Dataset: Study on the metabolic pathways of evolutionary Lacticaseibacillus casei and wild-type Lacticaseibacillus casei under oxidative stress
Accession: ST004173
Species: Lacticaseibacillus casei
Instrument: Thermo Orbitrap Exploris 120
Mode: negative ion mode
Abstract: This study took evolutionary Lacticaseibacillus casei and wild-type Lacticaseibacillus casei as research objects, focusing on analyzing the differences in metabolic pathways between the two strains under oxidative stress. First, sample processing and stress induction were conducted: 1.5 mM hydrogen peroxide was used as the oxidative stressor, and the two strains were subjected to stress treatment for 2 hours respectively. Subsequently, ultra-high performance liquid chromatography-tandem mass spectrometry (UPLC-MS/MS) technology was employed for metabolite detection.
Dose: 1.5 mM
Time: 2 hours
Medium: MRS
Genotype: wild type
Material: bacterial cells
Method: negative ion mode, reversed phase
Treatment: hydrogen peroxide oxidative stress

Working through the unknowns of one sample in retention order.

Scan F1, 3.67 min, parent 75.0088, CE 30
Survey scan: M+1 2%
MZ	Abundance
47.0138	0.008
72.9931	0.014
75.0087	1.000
Composition C2H3O3-; not identified further. Possibly formed in the source.

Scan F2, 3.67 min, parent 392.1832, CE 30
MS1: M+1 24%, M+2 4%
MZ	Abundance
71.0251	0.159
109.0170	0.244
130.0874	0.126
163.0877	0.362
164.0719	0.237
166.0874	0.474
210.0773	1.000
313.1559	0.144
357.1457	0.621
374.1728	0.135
C19H26N3O6-; most likely C19H27N3O6 as [M-H]-. No structure assigned. Confidence 1.00.
Chance of each structure for C19H27N3O6 [M-H]-: Phe-Asp-Ile, CCC(C)C(NC(=O)C(CC(=O)O)NC(=O)C(N)Cc1ccccc1)C(=O)O (0.09) | Phe-Asp-Leu, CC(C)CC(NC(=O)C(CC(=O)O)NC(=O)C(N)Cc1ccccc1)C(=O)O (0.03) | something else (0.88)
Assigned peaks: 374.1728 C19H24N3O5- (loss of H2O) | 357.1457 C19H21N2O5- (loss of H2O + NH3) | 313.1559 C18H21N2O3- (loss of CH5NO3) | 210.0773 C10H12NO4- (loss of C9H14N2O2) | 166.0874 C9H12NO2- | 164.0719 C9H10NO2- | 163.0877 C9H11N2O- | 130.0874 C6H12NO2- | 109.0170 C5H3NO2-• | 71.0251 C2H3N2O-

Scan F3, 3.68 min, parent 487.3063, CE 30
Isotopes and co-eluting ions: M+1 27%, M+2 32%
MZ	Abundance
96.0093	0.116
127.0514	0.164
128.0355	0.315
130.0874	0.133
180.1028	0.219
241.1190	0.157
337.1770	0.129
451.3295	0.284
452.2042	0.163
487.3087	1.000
Precursor loses HCl to 451.3295. Small ions: 130.0874 C6H12NO2-, 128.0355 C5H6NO3-, 127.0514 C5H7N2O2-, 96.0093 C4H2NO2-. No formula scored well. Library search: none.

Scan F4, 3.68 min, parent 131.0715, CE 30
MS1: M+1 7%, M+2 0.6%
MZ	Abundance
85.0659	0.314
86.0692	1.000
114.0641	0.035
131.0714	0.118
Composition C6H11O3-; not identified further. Some main peaks are unassigned, so the spectrum may be mixed.

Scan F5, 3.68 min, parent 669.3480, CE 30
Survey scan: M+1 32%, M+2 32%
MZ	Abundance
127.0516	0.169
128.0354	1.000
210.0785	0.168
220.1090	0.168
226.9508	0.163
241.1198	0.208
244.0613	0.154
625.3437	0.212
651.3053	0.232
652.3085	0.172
Small ions: 128.0354 C5H6NO3-, 127.0516 C5H7N2O2-. No formula scored well. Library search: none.

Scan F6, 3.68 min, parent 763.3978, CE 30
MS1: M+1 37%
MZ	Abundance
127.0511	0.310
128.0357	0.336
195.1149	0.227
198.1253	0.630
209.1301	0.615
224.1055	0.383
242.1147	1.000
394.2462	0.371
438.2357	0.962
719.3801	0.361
Ion formula probably C35H55N8O11-. Confidence 0.69.
Assigned peaks: 394.2462 C19H32N5O4- | 242.1147 C10H16N3O4- | 224.1055 C12H16O4-• | 209.1301 C11H17N2O2- | 198.1253 C9H16N3O2- | 195.1149 C10H15N2O2- | 128.0357 C5H6NO3- | 127.0511 C5H7N2O2-

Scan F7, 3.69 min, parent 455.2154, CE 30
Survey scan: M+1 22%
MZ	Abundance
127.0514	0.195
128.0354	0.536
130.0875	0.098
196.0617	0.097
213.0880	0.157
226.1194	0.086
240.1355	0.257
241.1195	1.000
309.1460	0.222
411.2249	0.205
Ion formula probably C20H31N4O8-. Confidence 0.65.
Assigned peaks: 411.2249 C19H31N4O6- (loss of CO2) | 309.1460 C15H21N2O5- (loss of C5H10N2O3) | 241.1195 C11H17N2O4- | 240.1355 C11H18N3O3- | 226.1194 C10H16N3O3- | 213.0880 C9H13N2O4- | 196.0617 C9H10NO4- | 130.0875 C6H12NO2- | 128.0354 C5H6NO3- | 127.0514 C5H7N2O2-

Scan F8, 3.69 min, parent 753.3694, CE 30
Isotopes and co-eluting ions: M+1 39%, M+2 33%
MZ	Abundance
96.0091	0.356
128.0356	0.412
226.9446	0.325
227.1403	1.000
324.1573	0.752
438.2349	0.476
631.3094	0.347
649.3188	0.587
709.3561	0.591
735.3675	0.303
Ion formula probably C33H51N8O12-. The selected precursor is its M+2 isotope peak. Confidence 0.50.

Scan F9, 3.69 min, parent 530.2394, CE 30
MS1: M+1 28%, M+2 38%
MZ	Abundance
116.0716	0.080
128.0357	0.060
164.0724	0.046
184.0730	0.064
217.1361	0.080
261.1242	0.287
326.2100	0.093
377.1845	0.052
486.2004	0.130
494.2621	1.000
C23H37ClN5O7-; most likely C23H37N5O7 as [M+Cl]-. No structure assigned. Confidence 0.73.
Assigned peaks: 494.2621 C23H36N5O7- (loss of HCl) | 486.2004 C22H33ClN3O7- (loss of CH4N2) | 377.1845 C17H30ClN2O5- (loss of C6H7N3O2) | 326.2100 C15H33ClNO4- | 261.1242 C14H17N2O3- | 217.1361 C12H22ClO- | 184.0730 C7H10N3O3- | 164.0724 C9H10NO2- | 128.0357 C5H6NO3- | 116.0716 C5H10NO2-

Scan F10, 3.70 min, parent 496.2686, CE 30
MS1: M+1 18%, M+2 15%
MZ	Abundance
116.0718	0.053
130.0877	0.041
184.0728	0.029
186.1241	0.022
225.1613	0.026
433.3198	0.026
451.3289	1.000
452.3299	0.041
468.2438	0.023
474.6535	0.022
Ion formula probably C23H36N5O7-. The selected precursor is its M+2 isotope peak.

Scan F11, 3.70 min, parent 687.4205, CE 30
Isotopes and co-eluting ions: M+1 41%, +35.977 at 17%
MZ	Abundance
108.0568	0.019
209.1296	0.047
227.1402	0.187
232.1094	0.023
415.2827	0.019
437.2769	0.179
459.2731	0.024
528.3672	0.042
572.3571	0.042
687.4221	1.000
Tentatively CC(C)CC(NC(=O)C1CCCN1C(=O)C(CC(C)C)NC(=O)C1CCCN1C(=O)C(CC(C)C)NC(=O)C(N)Cc1cnc[nH]1)C(=O)O or a related isomer (C34H56N8O7, [M-H]-). Confidence 0.52.
Assigned peaks: 687.4221 C34H55N8O7- (precursor) | 572.3571 C29H46N7O5- (loss of C5H9NO2) | 528.3672 C28H46N7O3- (loss of C6H9NO4) | 459.2731 C23H35N6O4- | 437.2769 C22H37N4O5- | 232.1094 C12H14N3O2- | 227.1402 C11H19N2O3- | 209.1296 C11H17N2O2- | 108.0568 C5H6N3-

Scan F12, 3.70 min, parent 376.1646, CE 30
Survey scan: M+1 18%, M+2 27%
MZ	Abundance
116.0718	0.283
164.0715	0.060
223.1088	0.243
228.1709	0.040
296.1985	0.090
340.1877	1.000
Ion formula probably C16H27ClN3O5-. Confidence 0.67.
Chance of each structure for C16H27N3O5 [M+Cl]-: CCC(C)C(NC(=O)C1CCC(=O)N1)C(=O)NC(C(=O)O)C(C)C (in silico) (0.10) | CC(C)CC(NC(=O)C1CCC(=O)N1)C(=O)NC(C(=O)O)C(C)C (in silico) (0.03) | something else (0.87)
Assigned peaks: 340.1877 C16H26N3O5- (loss of HCl) | 296.1985 C15H26N3O3- (loss of CHClO2) | 228.1709 C11H22N3O2- (loss of C5H5ClO3) | 223.1088 C11H15N2O3- (loss of C5H12ClNO2) | 164.0715 C9H10NO2- | 116.0718 C5H10NO2-

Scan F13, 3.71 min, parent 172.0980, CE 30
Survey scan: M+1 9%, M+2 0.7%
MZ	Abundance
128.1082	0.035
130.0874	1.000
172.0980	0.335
Tentatively N-acetyl-l-leucine, CC(=O)NC(CC(C)C)C(=O)O or a related isomer (C8H15NO3, [M-H]-). Confidence 0.52.
Chance of each structure for C8H15NO3 [M-H]-: N-acetyl-l-leucine, CC(=O)NC(CC(C)C)C(=O)O (0.52) | N-Acetyl-allo-isoleucine, CCC(C)C(NC(C)=O)C(=O)O (0.19) | something else (0.29)
Assigned peaks: 172.0980 C8H14NO3- (precursor) | 130.0874 C6H12NO2- (loss of C2H2O)

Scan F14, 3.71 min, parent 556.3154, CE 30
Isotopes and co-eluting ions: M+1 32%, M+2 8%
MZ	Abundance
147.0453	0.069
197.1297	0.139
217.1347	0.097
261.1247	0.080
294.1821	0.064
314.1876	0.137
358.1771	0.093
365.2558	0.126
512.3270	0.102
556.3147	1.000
[M-H]- of C29H43N5O6; probably CC(C)C(N)C(=O)NC(C(=O)N1CCCC1C(=O)N1CCCC1C(=O)NC(Cc1ccccc1)C(=O)O)C(C)C or a near isomer. Confidence 0.71.
Chance of each structure for C29H43N5O6 [M-H]-: CC(C)C(N)C(=O)NC(C(=O)N1CCCC1C(=O)N1CCCC1C(=O)NC(Cc1ccccc1)C(=O)O)C(C)C (0.71) | something else (0.29)
Assigned peaks: 556.3147 C29H42N5O6- (precursor) | 365.2558 C19H33N4O3- (loss of C10H9NO3) | 358.1771 C19H24N3O4- (loss of C10H18N2O2) | 314.1876 C18H24N3O2- | 294.1821 C15H24N3O3- | 261.1247 C14H17N2O3- | 217.1347 C13H17N2O- | 197.1297 C10H17N2O2- | 147.0453 C9H7O2-

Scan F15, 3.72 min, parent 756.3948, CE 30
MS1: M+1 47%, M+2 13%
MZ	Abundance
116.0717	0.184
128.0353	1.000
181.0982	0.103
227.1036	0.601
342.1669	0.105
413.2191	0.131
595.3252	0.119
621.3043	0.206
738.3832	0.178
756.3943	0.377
C37H54N7O10-; most likely C37H55N7O10 as [M-H]-. No structure assigned. Confidence 0.79.
Assigned peaks: 756.3943 C37H54N7O10- (precursor) | 738.3832 C37H52N7O9- (loss of H2O) | 621.3043 C32H41N6O7- (loss of C5H13NO3) | 342.1669 C15H24N3O6- | 227.1036 C10H15N2O4- | 181.0982 C9H13N2O2- | 128.0353 C5H6NO3- | 116.0717 C5H10NO2-

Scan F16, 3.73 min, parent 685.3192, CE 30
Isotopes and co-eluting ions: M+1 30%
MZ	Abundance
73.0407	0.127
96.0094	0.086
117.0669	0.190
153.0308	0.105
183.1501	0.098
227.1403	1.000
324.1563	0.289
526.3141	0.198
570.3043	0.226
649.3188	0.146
Small ions: 153.0308 C6H5N2O3-, 117.0669 C4H9N2O2-, 96.0094 C4H2NO2-, 73.0407 C2H5N2O-. No formula scored well. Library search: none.

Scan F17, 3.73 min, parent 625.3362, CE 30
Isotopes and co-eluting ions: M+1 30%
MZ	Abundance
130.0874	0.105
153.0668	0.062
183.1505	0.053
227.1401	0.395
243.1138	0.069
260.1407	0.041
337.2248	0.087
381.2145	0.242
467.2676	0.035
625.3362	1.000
Tentatively Isoleucine, L-prolyl-phenylalanyl-prolylglycyl-prolyl-, CCC(C)C(NC(=O)C1CCCN1C(=O)CNC(=O)C1CCCN1C(=O)C(Cc1ccccc1)NC(=O)C1CCCN1)C(=O)O or a related isomer (C32H46N6O7, [M-H]-). Likely class: Polypeptides. Confidence 0.52.
Chance of each structure for C32H46N6O7 [M-H]-: Isoleucine, L-prolyl-phenylalanyl-prolylglycyl-prolyl-, CCC(C)C(NC(=O)C1CCCN1C(=O)CNC(=O)C1CCCN1C(=O)C(Cc1ccccc1)NC(=O)C1CCCN1)C(=O)O (0.37) | CC(C)CC(NC(=O)C1CCCN1C(=O)CNC(=O)C1CCCN1C(=O)C(Cc1ccccc1)NC(=O)C1CCCN1)C(=O)O (in silico) (0.05) | something else (0.58)
Assigned peaks: 625.3362 C32H45N6O7- (precursor) | 381.2145 C18H29N4O5- | 337.2248 C17H29N4O3- | 260.1407 C14H18N3O2- | 243.1138 C14H15N2O2- | 227.1401 C11H19N2O3- | 183.1505 C10H19N2O- | 153.0668 C7H9N2O2- | 130.0874 C6H12NO2-

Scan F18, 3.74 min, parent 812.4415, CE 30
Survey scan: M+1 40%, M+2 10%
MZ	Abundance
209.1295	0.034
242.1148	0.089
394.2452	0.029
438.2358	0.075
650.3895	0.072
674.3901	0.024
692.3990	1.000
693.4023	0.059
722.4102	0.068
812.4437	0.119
Ion formula probably C37H62N7O13-. Confidence 0.53.
Assigned peaks: 812.4437 C37H62N7O13- (precursor) | 722.4102 C34H56N7O10- (loss of C3H6O3) | 650.3895 C31H52N7O8- (loss of C6H10O5) | 242.1148 C10H16N3O4-

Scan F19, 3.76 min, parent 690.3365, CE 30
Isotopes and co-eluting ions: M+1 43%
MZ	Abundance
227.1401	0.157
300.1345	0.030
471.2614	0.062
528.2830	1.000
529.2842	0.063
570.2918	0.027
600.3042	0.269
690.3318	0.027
C33H48N5O11-; most likely C33H49N5O11 as [M-H]-. No structure assigned. Confidence 0.87.
Chance of each structure for C33H49N5O11 [M-H]-: CC(C)CC(NC(=O)C1CCCN1C(=O)C(Cc1ccccc1)NC(=O)C1CCCN1C(=O)CNCC(=O)C(O)C(O)C(O)CO)C(=O)O (in silico) (0.09) | CCC(C)C(NC(=O)C1CCCN1C(=O)C(Cc1ccccc1)NC(=O)C1CCCN1C(=O)CNCC(=O)C(O)C(O)C(O)CO)C(=O)O (in silico) (0.05) | something else (0.86)
Assigned peaks: 690.3318 C33H48N5O11- (precursor) | 600.3042 C30H42N5O8- (loss of C3H6O3) | 528.2830 C27H38N5O6- (loss of C6H10O5) | 227.1401 C11H19N2O3-

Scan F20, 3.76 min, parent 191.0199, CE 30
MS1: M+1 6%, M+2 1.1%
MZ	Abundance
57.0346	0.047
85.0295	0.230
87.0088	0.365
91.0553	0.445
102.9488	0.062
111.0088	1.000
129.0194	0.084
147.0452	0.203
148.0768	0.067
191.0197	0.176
[M-H]- of C6H8O7; probably Citric acid, O=C(O)CC(O)(CC(=O)O)C(=O)O or a near isomer. Likely class: Carboxylic acids and derivatives. Confidence 0.80.
Chance of each structure for C6H8O7 [M-H]-: Citric acid, O=C(O)CC(O)(CC(=O)O)C(=O)O (0.45) | something else (0.55)
Assigned peaks: 191.0197 C6H7O7- (precursor) | 129.0194 C5H5O4- (loss of CH2O3) | 111.0088 C5H3O3- (loss of CH4O4) | 87.0088 C3H3O3- (loss of C3H4O4) | 85.0295 C4H5O2- (loss of C2H2O5) | 57.0346 C3H5O- (loss of C3H2O6)

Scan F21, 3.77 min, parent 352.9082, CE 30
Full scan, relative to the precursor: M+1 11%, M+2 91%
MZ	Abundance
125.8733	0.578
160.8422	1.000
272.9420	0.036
Likely inorganic or metal-containing ion. Confidence 0.80.

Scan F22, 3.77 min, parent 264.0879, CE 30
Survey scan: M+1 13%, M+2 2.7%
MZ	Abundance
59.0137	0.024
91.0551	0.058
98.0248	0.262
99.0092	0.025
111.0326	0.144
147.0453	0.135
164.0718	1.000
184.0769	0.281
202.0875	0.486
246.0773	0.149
Tentatively N-succinyl-phenylalanine, O=C(O)CCC(=O)NC(Cc1ccccc1)C(=O)O (C13H15NO5, [M-H]-). Confidence 0.69.
Chance of each structure for C13H15NO5 [M-H]-: N-succinyl-phenylalanine, O=C(O)CCC(=O)NC(Cc1ccccc1)C(=O)O (0.69) | something else (0.31)
Assigned peaks: 246.0773 C13H12NO4- (loss of H2O) | 202.0875 C12H12NO2- (loss of CH2O3) | 184.0769 C12H10NO- (loss of CH4O4) | 164.0718 C9H10NO2- (loss of C4H4O3) | 147.0453 C9H7O2- (loss of C4H7NO3) | 111.0326 C5H5NO2-• | 98.0248 C4H4NO2- (loss of C9H10O3) | 91.0551 C7H7- (loss of C6H7NO5)

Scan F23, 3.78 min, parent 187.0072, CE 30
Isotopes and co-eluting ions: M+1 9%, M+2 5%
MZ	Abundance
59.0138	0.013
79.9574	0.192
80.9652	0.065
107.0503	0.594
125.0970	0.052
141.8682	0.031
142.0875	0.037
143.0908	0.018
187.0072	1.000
Likely p-Cresol sulfate, Cc1ccc(OS(=O)(=O)O)cc1 (C7H8O4S, [M-H]-). Confidence 0.73.
Chance of each structure for C7H8O4S [M-H]-: p-Cresol sulfate, Cc1ccc(OS(=O)(=O)O)cc1 (0.73) | o-cresol sulfate, Cc1ccccc1OS(=O)(=O)O (0.05) | something else (0.22)
Assigned peaks: 187.0072 C7H7O4S- (precursor) | 107.0503 C7H7O- (loss of SO3) | 80.9652 HO3S- (loss of C7H6O)

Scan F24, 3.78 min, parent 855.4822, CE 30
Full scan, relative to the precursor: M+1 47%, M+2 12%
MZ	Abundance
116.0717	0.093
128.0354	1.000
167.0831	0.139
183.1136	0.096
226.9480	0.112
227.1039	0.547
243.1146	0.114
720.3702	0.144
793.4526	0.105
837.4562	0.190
Small ions: 128.0354 C5H6NO3-, 116.0717 C5H10NO2-. No formula scored well. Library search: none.

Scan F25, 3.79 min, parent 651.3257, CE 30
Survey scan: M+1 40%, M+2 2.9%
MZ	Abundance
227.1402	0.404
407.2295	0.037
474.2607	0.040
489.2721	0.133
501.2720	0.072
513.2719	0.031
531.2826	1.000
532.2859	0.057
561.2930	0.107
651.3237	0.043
C31H47N4O11-; most likely C31H48N4O11 as [M-H]-. No structure assigned. Confidence 0.74.
Chance of each structure for C31H48N4O11 [M-H]-: CC(C)CC(NC(=O)C1CCCN1C(=O)C(NC(=O)C(Cc1ccc(O)cc1)NCC(=O)C(O)C(O)C(O)CO)C(C)C)C(=O)O (in silico) (0.09) | CCC(C)C(NC(=O)C1CCCN1C(=O)C(NC(=O)C(Cc1ccc(O)cc1)NCC(=O)C(O)C(O)C(O)CO)C(C)C)C(=O)O (in silico) (0.05) | something else (0.86)
Assigned peaks: 651.3237 C31H47N4O11- (precursor) | 561.2930 C28H41N4O8- (loss of C3H6O3) | 489.2721 C25H37N4O6- (loss of C6H10O5) | 227.1402 C11H19N2O3-

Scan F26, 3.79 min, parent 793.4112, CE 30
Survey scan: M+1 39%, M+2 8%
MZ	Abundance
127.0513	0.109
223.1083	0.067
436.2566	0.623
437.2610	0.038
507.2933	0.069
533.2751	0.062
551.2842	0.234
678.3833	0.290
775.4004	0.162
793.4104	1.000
C36H57N8O12-; most likely C36H58N8O12 as [M-H]-. No structure assigned. Confidence 0.82.
Assigned peaks: 793.4104 C36H57N8O12- (precursor) | 775.4004 C36H55N8O11- (loss of H2O) | 678.3833 C32H52N7O9- (loss of C4H5NO3) | 551.2842 C25H39N6O8- | 533.2751 C29H41O9- | 223.1083 C11H15N2O3- | 127.0513 C5H7N2O2-

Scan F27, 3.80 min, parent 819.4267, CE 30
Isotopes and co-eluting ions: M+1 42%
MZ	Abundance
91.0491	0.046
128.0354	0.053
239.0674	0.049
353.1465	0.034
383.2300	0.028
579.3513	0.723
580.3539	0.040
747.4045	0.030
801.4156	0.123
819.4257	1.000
C38H59N8O12-; most likely C38H60N8O12 as [M-H]-. No structure assigned. Confidence 0.89.
Assigned peaks: 819.4257 C38H59N8O12- (precursor) | 801.4156 C38H57N8O11- (loss of H2O) | 747.4045 C35H55N8O10- (loss of C3H4O2) | 239.0674 C10H11N2O5- | 128.0354 C5H6NO3-

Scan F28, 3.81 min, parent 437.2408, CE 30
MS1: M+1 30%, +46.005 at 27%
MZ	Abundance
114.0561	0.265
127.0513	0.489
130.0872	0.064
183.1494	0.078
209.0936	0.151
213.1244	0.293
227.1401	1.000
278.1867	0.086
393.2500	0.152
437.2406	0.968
Ion formula probably C21H33N4O6-. Confidence 0.51.
Assigned peaks: 437.2406 C21H33N4O6- (precursor) | 393.2500 C20H33N4O4- (loss of CO2) | 278.1867 C15H24N3O2- (loss of C6H9NO4) | 227.1401 C11H19N2O3- | 213.1244 C10H17N2O3- | 209.0936 C10H13N2O3- | 183.1494 C10H19N2O- | 130.0872 C6H12NO2- | 127.0513 C5H7N2O2- | 114.0561 C5H8NO2-

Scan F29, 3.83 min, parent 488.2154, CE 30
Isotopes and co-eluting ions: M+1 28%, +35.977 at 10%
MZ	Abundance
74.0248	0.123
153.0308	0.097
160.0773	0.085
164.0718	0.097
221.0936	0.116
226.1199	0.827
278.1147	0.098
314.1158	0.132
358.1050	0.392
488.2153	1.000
Ion formula probably C23H30N5O7-. Confidence 0.61.
Assigned peaks: 488.2153 C23H30N5O7- (precursor) | 358.1050 C17H16N3O6- (loss of C6H14N2O) | 314.1158 C18H18O5-• | 278.1147 C13H16N3O4- | 226.1199 C10H16N3O3- | 221.0936 C11H13N2O3- | 164.0718 C9H10NO2- | 160.0773 C10H10NO- | 153.0308 C6H5N2O3- | 74.0248 C2H4NO2-

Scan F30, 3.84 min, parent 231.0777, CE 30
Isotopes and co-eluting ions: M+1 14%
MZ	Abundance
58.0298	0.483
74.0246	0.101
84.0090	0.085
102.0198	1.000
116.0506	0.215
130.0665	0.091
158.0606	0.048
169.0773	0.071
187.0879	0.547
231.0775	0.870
Tentatively O=CNC(Cc1c[nH]c2ccccc12)C(=O)O (C12H12N2O3, [M-H]-). Confidence 0.63.
Chance of each structure for C12H12N2O3 [M-H]-: O=CNC(Cc1c[nH]c2ccccc12)C(=O)O (0.63) | something else (0.37)
Assigned peaks: 231.0775 C12H11N2O3- (precursor) | 187.0879 C11H11N2O- (loss of CO2) | 169.0773 C11H9N2- (loss of CH2O3) | 158.0606 C10H8NO- (loss of C2H3NO2) | 130.0665 C9H8N- (loss of C3H3NO3) | 116.0506 C8H6N- (loss of C4H5NO3) | 102.0198 C3H4NO3- (loss of C9H7N) | 84.0090 C3H2NO2- (loss of C9H9NO) | 74.0246 C2H4NO2- (loss of C10H7NO) | 58.0298 C2H4NO- (loss of C10H7NO2)
